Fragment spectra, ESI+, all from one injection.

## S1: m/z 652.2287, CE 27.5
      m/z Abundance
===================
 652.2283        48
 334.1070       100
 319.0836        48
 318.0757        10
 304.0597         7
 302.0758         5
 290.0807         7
Formula candidates: C36H34N3O9+ (score 0.42, explains 96%). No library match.

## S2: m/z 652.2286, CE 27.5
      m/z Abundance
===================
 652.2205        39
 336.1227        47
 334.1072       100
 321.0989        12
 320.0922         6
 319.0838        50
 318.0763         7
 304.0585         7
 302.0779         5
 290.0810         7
Formula candidates: C36H34N3O9+ (score 0.13, explains 100%). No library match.

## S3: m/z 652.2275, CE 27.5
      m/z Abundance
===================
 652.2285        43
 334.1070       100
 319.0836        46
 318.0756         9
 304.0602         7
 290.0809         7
Formula candidates: C21H43NNaO20+ (score 0.20, explains 100%). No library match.

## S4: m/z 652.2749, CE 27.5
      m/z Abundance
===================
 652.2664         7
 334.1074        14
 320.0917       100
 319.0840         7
Formula candidates: C35H42NO11+ (score 0.51, explains 100%). If C35H42NO11+: main product ions: 334.1074 C20H16NO4+, 320.0917 C19H14NO4+. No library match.

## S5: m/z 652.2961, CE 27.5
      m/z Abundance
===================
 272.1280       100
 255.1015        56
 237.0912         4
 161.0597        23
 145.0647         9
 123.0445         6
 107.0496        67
Formula candidates: C32H46NO13+ (score 0.69, explains 100%). The first would be C32H42O13 as [M+NH4]+. If C32H46NO13+: peaks explained: 272.1280 C16H18NO3+, 255.1015 C16H15O3+, 237.0912 C16H13O2+, 161.0597 C10H9O2+, 145.0647 C10H9O+, 123.0445 C7H7O2+, 107.0496 C7H7O+. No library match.

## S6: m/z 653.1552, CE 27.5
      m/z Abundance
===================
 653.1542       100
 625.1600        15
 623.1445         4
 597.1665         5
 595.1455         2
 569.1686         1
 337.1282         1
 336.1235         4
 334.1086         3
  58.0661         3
Losses from the precursor: CO to 625.1600, CH2O to 623.1445. No confident formula. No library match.

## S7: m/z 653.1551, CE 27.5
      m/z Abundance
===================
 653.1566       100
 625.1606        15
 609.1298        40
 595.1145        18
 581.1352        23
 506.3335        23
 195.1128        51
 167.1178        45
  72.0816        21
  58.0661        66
Losses from the precursor: CO to 625.1606. Small ions: 167.1178 C9H15N2O+. No confident formula. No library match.

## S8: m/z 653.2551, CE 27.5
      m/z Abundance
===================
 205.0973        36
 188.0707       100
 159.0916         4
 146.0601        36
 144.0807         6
Formula candidates: C30H41N2O14+ (score 0.53, explains 100%). The first would be C30H37NO14 as [M+NH4]+. If C30H41N2O14+: fragments: 205.0973 C11H13N2O2+, 188.0707 C11H10NO2+, 159.0916 C10H11N2+, 146.0601 C9H8NO+, 144.0807 C10H10N+. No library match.

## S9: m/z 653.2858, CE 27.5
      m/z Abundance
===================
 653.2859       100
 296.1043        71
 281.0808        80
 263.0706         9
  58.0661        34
Best ion formula, uncertain: C38H41N2O8+. Confidence 0.79.
Peaks:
- 58.0661 = C3H8N+
- 263.0706 = C17H11O3+
- 281.0808 = C17H13O4+
- 296.1043 = C18H16O4+•
- 653.2859 = C38H41N2O8+ (precursor)

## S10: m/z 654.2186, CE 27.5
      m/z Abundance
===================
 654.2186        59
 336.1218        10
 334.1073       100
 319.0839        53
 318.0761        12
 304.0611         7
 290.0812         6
Best ion formula, uncertain: C33H36NO13+. Confidence 0.80.
Peaks:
- 290.0812 = C18H12NO3+
- 304.0611 = C18H10NO4+
- 318.0761 = C19H12NO4+
- 319.0839 = C19H13NO4+•
- 334.1073 = C20H16NO4+
- 654.2186 = C33H36NO13+ (precursor)

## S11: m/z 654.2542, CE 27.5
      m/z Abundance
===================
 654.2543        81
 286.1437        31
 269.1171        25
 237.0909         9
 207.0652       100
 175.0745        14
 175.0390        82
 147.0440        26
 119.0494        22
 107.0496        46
Small ions: 107.0496 C7H7O+. Formula candidates: C34H40NO12+ (score 0.37, explains 95%). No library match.

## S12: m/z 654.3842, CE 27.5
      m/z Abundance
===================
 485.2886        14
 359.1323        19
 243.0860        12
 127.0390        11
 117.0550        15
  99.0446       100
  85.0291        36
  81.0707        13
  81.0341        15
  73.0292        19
Likely formula C34H52O11 ([M+NH4]+, ion C34H56NO11+). Confidence 0.89.
Peaks:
- 73.0292 = C3H5O2+
- 81.0341 = C5H5O+
- 81.0707 = C6H9+
- 85.0291 = C4H5O2+
- 99.0446 = C5H7O2+
- 117.0550 = C5H9O3+
- 127.0390 = C6H7O3+
- 243.0860 = C11H15O6+

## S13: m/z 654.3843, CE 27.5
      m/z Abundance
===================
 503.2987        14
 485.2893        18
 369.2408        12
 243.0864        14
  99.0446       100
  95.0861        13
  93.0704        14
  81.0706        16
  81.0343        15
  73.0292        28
Likely formula C34H52O11 ([M+NH4]+, ion C34H56NO11+). Confidence 0.90.
Peaks:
- 73.0292 = C3H5O2+
- 81.0343 = C5H5O+
- 81.0706 = C6H9+
- 93.0704 = C7H9+
- 95.0861 = C7H11+
- 99.0446 = C5H7O2+
- 243.0864 = C11H15O6+
- 503.2987 = C29H43O7+ (C5H13NO4 lost)

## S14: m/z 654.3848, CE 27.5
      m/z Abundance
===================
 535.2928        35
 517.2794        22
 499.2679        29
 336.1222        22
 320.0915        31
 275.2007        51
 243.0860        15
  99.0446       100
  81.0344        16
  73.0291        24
Small ions: 99.0446 C5H7O2+, 73.0291 C3H5O2+. No confident formula. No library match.

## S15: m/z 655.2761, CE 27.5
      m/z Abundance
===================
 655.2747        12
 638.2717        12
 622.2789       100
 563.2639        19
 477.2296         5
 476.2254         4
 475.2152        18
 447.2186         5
Best ion formula, uncertain: C36H39N4O8+.

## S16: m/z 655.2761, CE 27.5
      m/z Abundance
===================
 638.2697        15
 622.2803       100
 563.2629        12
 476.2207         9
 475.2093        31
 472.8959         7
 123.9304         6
Best ion formula, uncertain: C36H39N4O8+.

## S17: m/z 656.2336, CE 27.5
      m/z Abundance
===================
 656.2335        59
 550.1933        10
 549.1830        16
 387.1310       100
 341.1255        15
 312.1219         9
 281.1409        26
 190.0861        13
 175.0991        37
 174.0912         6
Formula candidates: C33H38NO13+ (score 0.45, explains 98%). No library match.

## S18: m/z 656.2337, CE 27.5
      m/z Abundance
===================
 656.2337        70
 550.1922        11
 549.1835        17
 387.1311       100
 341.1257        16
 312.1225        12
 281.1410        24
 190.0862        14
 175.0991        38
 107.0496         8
Small ions: 107.0496 C7H7O+. Formula candidates: C33H38NO13+ (score 0.39, explains 94%). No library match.

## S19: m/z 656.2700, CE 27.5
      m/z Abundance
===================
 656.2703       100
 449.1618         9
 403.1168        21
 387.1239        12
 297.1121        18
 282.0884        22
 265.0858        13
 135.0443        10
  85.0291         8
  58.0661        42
Small ions: 85.0291 C4H5O2+. No confident formula. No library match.

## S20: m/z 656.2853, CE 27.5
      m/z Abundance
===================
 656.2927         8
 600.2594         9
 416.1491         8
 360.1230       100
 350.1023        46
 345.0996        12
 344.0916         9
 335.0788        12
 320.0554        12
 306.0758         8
Formula candidates: C38H42NO9+ (score 0.48, explains 90%). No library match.

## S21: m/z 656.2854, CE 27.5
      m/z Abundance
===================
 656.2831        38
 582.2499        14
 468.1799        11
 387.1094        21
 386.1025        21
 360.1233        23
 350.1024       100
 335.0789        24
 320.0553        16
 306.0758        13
Formula candidates: C38H42NO9+ (score 0.50, explains 97%). The first would be C38H41NO9 as [M+H]+. If C38H42NO9+: peaks explained: 582.2499 C35H36NO7+, 468.1799 C29H26NO5+, 387.1094 C20H19O8+, 386.1025 C23H16NO5+, 360.1233 C22H18NO4+, 350.1024 C20H16NO5+, 320.0553 C18H10NO5+, 306.0758 C18H12NO4+. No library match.

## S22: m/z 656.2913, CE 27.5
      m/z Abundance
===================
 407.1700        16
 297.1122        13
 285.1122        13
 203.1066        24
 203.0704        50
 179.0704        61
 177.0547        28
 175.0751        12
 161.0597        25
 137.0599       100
Best ion formula, uncertain: C31H46NO14+. Confidence 0.84.
Peaks:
- 137.0599 = C8H9O2+
- 161.0597 = C10H9O2+
- 175.0751 = C11H11O2+
- 177.0547 = C10H9O3+
- 179.0704 = C10H11O3+
- 203.0704 = C12H11O3+
- 203.1066 = C13H15O2+
- 285.1122 = C17H17O4+
- 297.1122 = C18H17O4+
- 407.1700 = C21H27O8+

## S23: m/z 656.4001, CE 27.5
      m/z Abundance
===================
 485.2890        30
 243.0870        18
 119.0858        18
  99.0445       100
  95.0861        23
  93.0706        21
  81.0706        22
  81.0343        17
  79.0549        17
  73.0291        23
Best ion formula, uncertain: C34H58NO11+. Confidence 0.65.
Peaks:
- 73.0291 = C3H5O2+
- 79.0549 = C6H7+
- 81.0343 = C5H5O+
- 81.0706 = C6H9+
- 93.0706 = C7H9+
- 95.0861 = C7H11+
- 99.0445 = C5H7O2+
- 119.0858 = C9H11+
- 243.0870 = C11H15O6+

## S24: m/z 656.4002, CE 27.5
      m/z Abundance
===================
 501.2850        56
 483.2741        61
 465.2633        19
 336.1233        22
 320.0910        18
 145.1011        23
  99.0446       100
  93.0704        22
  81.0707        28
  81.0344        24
Best ion formula, uncertain: C34H58NO11+. Confidence 0.65.
Peaks:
- 81.0344 = C5H5O+
- 81.0707 = C6H9+
- 93.0704 = C7H9+
- 99.0446 = C5H7O2+
- 145.1011 = C11H13+
- 320.0910 = C19H14NO4+
- 336.1233 = C20H18NO4+

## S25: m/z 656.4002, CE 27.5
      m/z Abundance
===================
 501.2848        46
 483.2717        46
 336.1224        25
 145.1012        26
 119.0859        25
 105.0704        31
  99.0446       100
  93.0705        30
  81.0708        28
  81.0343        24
Best ion formula, uncertain: C34H58NO11+. Confidence 0.65.
Peaks:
- 81.0343 = C5H5O+
- 81.0708 = C6H9+
- 93.0705 = C7H9+
- 99.0446 = C5H7O2+
- 105.0704 = C8H9+
- 119.0859 = C9H11+
- 145.1012 = C11H13+
- 336.1224 = C20H18NO4+

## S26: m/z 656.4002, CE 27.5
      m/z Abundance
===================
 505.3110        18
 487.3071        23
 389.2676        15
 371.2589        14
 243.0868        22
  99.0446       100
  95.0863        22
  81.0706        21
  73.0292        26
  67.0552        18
Best ion formula, uncertain: C34H58NO11+. Confidence 0.65.
Peaks:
- 67.0552 = C5H7+
- 73.0292 = C3H5O2+
- 81.0706 = C6H9+
- 95.0863 = C7H11+
- 99.0446 = C5H7O2+
- 243.0868 = C11H15O6+
- 371.2589 = C24H35O3+
- 389.2676 = C24H37O4+

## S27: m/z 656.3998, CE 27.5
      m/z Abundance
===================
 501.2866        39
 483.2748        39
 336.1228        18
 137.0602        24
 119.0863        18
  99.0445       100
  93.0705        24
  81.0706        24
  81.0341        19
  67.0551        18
Best ion formula, uncertain: C34H58NO11+. Confidence 0.65.
Peaks:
- 67.0551 = C5H7+
- 81.0341 = C5H5O+
- 81.0706 = C6H9+
- 93.0705 = C7H9+
- 99.0445 = C5H7O2+
- 119.0863 = C9H11+
- 137.0602 = C8H9O2+
- 336.1228 = C20H18NO4+

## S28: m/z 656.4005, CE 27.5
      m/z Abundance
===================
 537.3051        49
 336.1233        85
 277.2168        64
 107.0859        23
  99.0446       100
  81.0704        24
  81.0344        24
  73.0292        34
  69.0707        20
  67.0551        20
Best ion formula, uncertain: C34H58NO11+. Confidence 0.79.
Peaks:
- 67.0551 = C5H7+
- 69.0707 = C5H9+
- 73.0292 = C3H5O2+
- 81.0344 = C5H5O+
- 81.0704 = C6H9+
- 99.0446 = C5H7O2+
- 107.0859 = C8H11+
- 277.2168 = C18H29O2+
- 336.1233 = C20H18NO4+
- 537.3051 = C29H45O9+ (C5H13NO2 lost)

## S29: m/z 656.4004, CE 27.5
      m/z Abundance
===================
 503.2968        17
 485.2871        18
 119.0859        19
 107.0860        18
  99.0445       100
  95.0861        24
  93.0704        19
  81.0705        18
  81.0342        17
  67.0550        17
Best ion formula, uncertain: C34H58NO11+. Confidence 0.65.
Peaks:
- 67.0550 = C5H7+
- 81.0342 = C5H5O+
- 81.0705 = C6H9+
- 93.0704 = C7H9+
- 95.0861 = C7H11+
- 99.0445 = C5H7O2+
- 107.0860 = C8H11+
- 119.0859 = C9H11+

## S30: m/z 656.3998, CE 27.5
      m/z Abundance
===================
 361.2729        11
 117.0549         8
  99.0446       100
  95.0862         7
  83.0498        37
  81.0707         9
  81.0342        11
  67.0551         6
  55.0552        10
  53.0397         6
Formula candidates: C34H58NO11+ (score 0.51, explains 82%). The first would be C34H54O11 as [M+NH4]+. If C34H58NO11+: fragment formulas: 361.2729 C23H37O3+, 117.0549 C5H9O3+, 99.0446 C5H7O2+, 95.0862 C7H11+, 83.0498 C5H7O+, 81.0707 C6H9+, 81.0342 C5H5O+, 67.0551 C5H7+, 55.0552 C4H7+. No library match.

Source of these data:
Source given for the study: Coptis chinensis
Mass spectrometer: Q Exactive
Project: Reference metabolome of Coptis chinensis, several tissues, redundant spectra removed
